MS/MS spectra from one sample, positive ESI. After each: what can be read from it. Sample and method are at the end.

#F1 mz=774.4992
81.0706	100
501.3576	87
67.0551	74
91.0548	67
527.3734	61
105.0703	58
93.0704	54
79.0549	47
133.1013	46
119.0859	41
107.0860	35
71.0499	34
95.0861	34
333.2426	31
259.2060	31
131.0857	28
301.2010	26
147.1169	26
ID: Small ions: 147.1169 C11H15+, 133.1013 C10H13+, 131.0857 C10H11+, 119.0859 C9H11+, 107.0860 C8H11+, 105.0703 C8H9+, 95.0861 C7H11+, 93.0704 C7H9+, 91.0548 C7H7+, 81.0706 C6H9+, 79.0549 C6H7+, 71.0499 C4H7O+. Possible markers: 91.0548 (benzyl or tropylium). Formula: undetermined. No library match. Collision energy 27.5.

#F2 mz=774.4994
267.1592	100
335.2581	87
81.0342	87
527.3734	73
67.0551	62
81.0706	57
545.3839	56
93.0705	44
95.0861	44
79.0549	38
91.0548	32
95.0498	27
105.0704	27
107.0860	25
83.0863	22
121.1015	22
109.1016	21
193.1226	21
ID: Small ions: 121.1015 C9H13+, 109.1016 C8H13+, 107.0860 C8H11+, 105.0704 C8H9+, 95.0861 C7H11+, 95.0498 C6H7O+, 93.0705 C7H9+, 91.0548 C7H7+, 83.0863 C6H11+, 81.0706 C6H9+, 81.0342 C5H5O+, 79.0549 C6H7+. Possible markers: 91.0548 (benzyl or tropylium). Formula: undetermined. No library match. Collision energy 27.5.

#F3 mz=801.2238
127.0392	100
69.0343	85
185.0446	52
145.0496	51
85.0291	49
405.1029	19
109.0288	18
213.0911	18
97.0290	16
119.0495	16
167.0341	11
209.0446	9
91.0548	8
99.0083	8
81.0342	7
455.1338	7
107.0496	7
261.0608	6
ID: Small ions: 127.0392 C6H7O3+, 109.0288 C6H5O2+, 107.0496 C7H7O+, 99.0083 C4H3O3+, 97.0290 C5H5O2+, 91.0548 C7H7+, 85.0291 C4H5O2+, 81.0342 C5H5O+, 69.0343 C4H5O+. Formula: undetermined. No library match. Collision energy 27.5.

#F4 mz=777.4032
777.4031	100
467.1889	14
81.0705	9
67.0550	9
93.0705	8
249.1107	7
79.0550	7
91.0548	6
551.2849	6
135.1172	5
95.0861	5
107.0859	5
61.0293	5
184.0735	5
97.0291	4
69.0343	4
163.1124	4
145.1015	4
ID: Small ions: 163.1124 C11H15O+, 145.1015 C11H13+, 135.1172 C10H15+, 107.0859 C8H11+, 97.0291 C5H5O2+, 95.0861 C7H11+, 93.0705 C7H9+, 91.0548 C7H7+, 81.0705 C6H9+, 79.0550 C6H7+, 67.0550 C5H7+. Possible markers: 91.0548 (benzyl or tropylium). Formula: undetermined. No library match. Collision energy 27.5.

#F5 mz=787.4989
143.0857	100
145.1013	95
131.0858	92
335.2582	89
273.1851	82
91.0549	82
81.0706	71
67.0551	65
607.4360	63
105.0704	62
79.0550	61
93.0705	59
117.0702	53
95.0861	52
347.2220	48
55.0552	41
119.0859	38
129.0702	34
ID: Neutral losses: C6H12O6 to 607.4360. Small ions: 145.1013 C11H13+, 143.0857 C11H11+, 131.0858 C10H11+, 129.0702 C10H9+, 119.0859 C9H11+, 117.0702 C9H9+, 105.0704 C8H9+, 95.0861 C7H11+, 93.0705 C7H9+, 91.0549 C7H7+, 81.0706 C6H9+, 79.0550 C6H7+. Possible markers: 91.0549 (benzyl or tropylium). Formula: undetermined. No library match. Collision energy 27.5.

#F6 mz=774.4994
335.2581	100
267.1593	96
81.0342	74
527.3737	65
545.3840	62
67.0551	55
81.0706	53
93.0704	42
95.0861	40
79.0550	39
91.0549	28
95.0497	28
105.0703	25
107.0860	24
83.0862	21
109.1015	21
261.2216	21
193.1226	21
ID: Small ions: 109.1015 C8H13+, 107.0860 C8H11+, 105.0703 C8H9+, 95.0861 C7H11+, 95.0497 C6H7O+, 93.0704 C7H9+, 91.0549 C7H7+, 83.0862 C6H11+, 81.0706 C6H9+, 81.0342 C5H5O+, 79.0550 C6H7+. Possible markers: 91.0549 (benzyl or tropylium). Formula: undetermined. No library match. Collision energy 27.5.

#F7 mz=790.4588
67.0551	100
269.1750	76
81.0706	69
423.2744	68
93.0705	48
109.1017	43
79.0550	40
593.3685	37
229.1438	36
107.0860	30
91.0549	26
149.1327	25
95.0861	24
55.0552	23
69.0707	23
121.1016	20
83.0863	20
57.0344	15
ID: Ion C39H68NO15+, likely [M+NH4]+ of C39H64O15; structure open. Collision energy 27.5.
Peak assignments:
- 55.0552 C4H7+
- 57.0344 C3H5O+
- 67.0551 C5H7+
- 69.0707 C5H9+
- 79.0550 C6H7+
- 81.0706 C6H9+
- 83.0863 C6H11+
- 91.0549 C7H7+
- 93.0705 C7H9+
- 95.0861 C7H11+
- 107.0860 C8H11+
- 109.1017 C8H13+
- 121.1016 C9H13+
- 149.1327 C11H17+
- 229.1438 C12H21O4+
- 269.1750 C15H25O4+
- 423.2744 C24H39O6+
- 593.3685 C33H53O9+

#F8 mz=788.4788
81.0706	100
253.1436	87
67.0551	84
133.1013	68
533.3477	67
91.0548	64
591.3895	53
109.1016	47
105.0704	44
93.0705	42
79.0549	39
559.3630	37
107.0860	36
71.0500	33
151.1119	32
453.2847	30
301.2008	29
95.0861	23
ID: Small ions: 151.1119 C10H15O+, 133.1013 C10H13+, 109.1016 C8H13+, 107.0860 C8H11+, 105.0704 C8H9+, 95.0861 C7H11+, 93.0705 C7H9+, 91.0548 C7H7+, 81.0706 C6H9+, 79.0549 C6H7+, 71.0500 C4H7O+. Possible markers: 91.0548 (benzyl or tropylium). Formula: undetermined. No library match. Collision energy 27.5.

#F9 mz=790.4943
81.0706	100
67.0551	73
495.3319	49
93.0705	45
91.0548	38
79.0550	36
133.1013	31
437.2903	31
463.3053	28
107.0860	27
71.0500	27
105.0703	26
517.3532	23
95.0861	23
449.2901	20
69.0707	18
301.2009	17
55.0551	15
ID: Small ions: 133.1013 C10H13+, 107.0860 C8H11+, 105.0703 C8H9+, 95.0861 C7H11+, 93.0705 C7H9+, 91.0548 C7H7+, 81.0706 C6H9+, 79.0550 C6H7+, 71.0500 C4H7O+, 69.0707 C5H9+. Possible markers: 91.0548 (benzyl or tropylium). Formula: undetermined. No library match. Collision energy 27.5.

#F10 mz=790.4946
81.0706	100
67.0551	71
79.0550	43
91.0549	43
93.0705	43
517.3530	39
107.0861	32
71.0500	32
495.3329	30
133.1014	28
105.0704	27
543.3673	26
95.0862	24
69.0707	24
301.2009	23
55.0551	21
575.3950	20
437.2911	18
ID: Small ions: 133.1014 C10H13+, 107.0861 C8H11+, 105.0704 C8H9+, 95.0862 C7H11+, 93.0705 C7H9+, 91.0549 C7H7+, 81.0706 C6H9+, 79.0550 C6H7+, 71.0500 C4H7O+. Possible markers: 91.0549 (benzyl or tropylium). Formula: undetermined. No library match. Collision energy 27.5.

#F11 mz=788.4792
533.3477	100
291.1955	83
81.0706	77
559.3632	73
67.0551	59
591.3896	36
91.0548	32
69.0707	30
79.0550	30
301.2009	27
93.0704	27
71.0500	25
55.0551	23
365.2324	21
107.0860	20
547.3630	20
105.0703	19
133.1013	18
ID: Small ions: 133.1013 C10H13+, 107.0860 C8H11+, 105.0703 C8H9+, 93.0704 C7H9+, 91.0548 C7H7+, 81.0706 C6H9+, 79.0550 C6H7+, 69.0707 C5H9+. Possible markers: 91.0548 (benzyl or tropylium). Formula: undetermined. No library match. Collision energy 27.5.

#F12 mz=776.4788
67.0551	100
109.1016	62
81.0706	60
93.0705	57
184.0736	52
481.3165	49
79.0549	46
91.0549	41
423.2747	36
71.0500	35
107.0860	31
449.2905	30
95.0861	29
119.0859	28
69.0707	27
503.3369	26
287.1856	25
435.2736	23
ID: Small ions: 119.0859 C9H11+, 109.1016 C8H13+, 107.0860 C8H11+, 95.0861 C7H11+, 93.0705 C7H9+, 91.0549 C7H7+, 81.0706 C6H9+, 79.0549 C6H7+. Possible markers: 91.0549 (benzyl or tropylium). Formula: undetermined. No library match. Collision energy 27.5.

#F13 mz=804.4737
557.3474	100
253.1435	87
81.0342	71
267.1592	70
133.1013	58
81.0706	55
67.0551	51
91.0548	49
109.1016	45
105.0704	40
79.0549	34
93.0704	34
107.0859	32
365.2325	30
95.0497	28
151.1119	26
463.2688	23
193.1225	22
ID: Ion C40H70NO15+, likely [M+NH4]+ of C40H66O15; structure open. Collision energy 27.5.
Peak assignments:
- 67.0551 C5H7+
- 79.0549 C6H7+
- 81.0342 C5H5O+
- 81.0706 C6H9+
- 91.0548 C7H7+
- 93.0704 C7H9+
- 95.0497 C6H7O+
- 105.0704 C8H9+
- 107.0859 C8H11+
- 109.1016 C8H13+
- 133.1013 C10H13+
- 151.1119 C10H15O+
- 193.1225 C12H17O2+
- 253.1435 C14H21O4+
- 267.1592 C15H23O4+
- 365.2325 C21H33O5+
- 463.2688 C26H39O7+

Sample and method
Study organism: Pleuropterus multiflorus
Mass spectrometer: Q Exactive
Study: Reference metabolome of Pleuropterus multiflorus, several tissues, redundant spectra removed
